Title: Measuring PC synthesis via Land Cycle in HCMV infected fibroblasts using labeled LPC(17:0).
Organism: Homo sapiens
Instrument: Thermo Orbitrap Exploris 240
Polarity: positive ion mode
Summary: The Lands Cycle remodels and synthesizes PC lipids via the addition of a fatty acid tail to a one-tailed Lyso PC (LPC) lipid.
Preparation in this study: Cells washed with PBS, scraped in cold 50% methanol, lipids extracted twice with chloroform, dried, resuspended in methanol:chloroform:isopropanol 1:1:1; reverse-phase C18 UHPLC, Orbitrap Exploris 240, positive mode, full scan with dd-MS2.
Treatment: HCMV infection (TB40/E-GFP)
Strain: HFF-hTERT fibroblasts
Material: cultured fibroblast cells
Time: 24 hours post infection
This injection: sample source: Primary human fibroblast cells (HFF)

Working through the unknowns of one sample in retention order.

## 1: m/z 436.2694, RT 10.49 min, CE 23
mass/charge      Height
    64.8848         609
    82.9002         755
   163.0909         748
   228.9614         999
Tentative composition C24H38NO6+. This scan alone may not settle the call. Much of the strong signal is not assigned to this ion.

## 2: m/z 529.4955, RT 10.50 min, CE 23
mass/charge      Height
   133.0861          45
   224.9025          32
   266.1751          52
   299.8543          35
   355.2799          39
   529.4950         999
Tentative composition C34H66NaO2+. This ion alone may not settle the call.

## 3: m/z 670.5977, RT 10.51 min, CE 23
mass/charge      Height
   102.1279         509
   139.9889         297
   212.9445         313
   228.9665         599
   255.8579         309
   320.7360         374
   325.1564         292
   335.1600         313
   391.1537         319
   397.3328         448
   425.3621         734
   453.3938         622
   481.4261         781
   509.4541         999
The ion is C40H80NO6+.

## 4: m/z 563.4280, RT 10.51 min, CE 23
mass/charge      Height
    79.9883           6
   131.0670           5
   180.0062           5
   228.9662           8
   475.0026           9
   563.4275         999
The ion is C32H60NaO6+. This ion alone may not settle the call.

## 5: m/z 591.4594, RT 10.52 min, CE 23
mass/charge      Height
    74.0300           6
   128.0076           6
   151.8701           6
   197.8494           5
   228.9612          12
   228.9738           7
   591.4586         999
Tentative composition C34H64NaO6+. This scan alone may not settle the call.

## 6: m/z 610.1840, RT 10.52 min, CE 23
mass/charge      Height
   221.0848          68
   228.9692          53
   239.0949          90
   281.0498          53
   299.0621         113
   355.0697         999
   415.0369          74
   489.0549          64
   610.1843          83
Reads as siloxane background ion.

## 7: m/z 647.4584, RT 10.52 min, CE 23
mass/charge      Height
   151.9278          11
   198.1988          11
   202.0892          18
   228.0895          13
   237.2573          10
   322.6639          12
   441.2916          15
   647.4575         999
Tentative composition C42H64O3P+. This scan alone may not settle the call.

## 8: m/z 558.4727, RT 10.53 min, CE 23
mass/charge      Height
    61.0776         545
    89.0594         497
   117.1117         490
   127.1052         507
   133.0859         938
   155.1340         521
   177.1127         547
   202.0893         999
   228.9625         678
Tentative composition C32H64NO6+. This scan alone may not settle the call. Much of the strong signal is not assigned to this ion.

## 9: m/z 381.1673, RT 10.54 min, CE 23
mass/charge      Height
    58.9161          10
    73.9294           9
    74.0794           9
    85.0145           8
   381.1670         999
Tentative composition C21H26NaO5+. This ion alone may not settle the call.

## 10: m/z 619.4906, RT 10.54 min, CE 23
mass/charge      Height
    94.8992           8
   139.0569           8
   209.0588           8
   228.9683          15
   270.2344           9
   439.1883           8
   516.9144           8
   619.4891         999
The ion is C36H68NaO6+. This ion alone may not settle the call.

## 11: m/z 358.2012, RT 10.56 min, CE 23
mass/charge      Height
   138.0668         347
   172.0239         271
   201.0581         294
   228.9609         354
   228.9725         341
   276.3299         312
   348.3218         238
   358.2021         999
Tentative composition C21H28NO4+. This scan alone may not settle the call.

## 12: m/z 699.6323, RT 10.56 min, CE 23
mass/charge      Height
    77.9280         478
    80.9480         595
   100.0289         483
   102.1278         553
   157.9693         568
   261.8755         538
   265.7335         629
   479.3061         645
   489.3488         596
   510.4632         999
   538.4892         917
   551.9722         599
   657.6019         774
The ion is C42H84NO6+. What was isolated is the M+1 isotope of that ion.

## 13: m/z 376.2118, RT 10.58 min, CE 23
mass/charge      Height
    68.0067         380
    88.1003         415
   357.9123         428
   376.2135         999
Tentative composition C21H30NO5+. This scan alone may not settle the call. Much of the strong signal is not assigned to this ion.

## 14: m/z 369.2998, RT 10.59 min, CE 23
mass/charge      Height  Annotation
    57.0699         133     C4H9+
    81.0699          69     C6H9+
    99.0804          40   C6H11O+
   109.1012          41    C8H13+
   127.1117         236   C8H15O+
   155.1430          14  C10H19O+
   225.1842          15 C14H25O2+
   369.2997         999 precursor
Tentative composition C22H41O4+.

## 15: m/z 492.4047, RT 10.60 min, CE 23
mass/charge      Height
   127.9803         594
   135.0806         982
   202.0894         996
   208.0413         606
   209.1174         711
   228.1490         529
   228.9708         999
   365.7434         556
Tentative composition C30H54NO4+. This scan alone may not settle the call. Much of the strong signal is not assigned to this ion.

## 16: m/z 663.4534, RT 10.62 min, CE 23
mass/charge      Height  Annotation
   380.3509          77
   381.3546          57
   495.2659         227 C30H40O4P+
   551.3279         764 C34H48O4P+
   607.3901         999 C38H56O4P+
   663.4526         346 precursor
Likely Tris(2,4-di-tert-butylphenyl)phosphate, CC(C)(C)c1ccc(OP(=O)(Oc2ccc(C(C)(C)C)cc2C(C)(C)C)Oc2ccc(C(C)(C)C)cc2C(C)(C)C)c(C(C)(C)C)c1 (C42H63O4P, [M+H]+). Class: Organic phosphoric acids and derivatives.
Structure candidates for C42H63O4P [M+H]+, most likely first: Tris(2,4-di-tert-butylphenyl)phosphate, CC(C)(C)c1ccc(OP(=O)(Oc2ccc(C(C)(C)C)cc2C(C)(C)C)Oc2ccc(C(C)(C)C)cc2C(C)(C)C)c(C(C)(C)C)c1 (0.78) | none of these (0.22)
